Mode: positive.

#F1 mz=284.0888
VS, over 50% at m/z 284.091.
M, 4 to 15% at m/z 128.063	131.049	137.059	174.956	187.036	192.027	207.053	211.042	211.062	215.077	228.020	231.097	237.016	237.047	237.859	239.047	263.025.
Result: Composition C14H15NNaO4+; not identified further. Another ion of the same compound would help confirm this. Eluted at 3.3 min.

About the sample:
Organism: Citrus sinensis
MS platform: maXis 4G
Preparation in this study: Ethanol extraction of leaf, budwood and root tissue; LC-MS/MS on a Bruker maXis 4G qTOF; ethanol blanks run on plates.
Run details: extract: ethanol; strain: Hamlin scion; material: Roots
Project: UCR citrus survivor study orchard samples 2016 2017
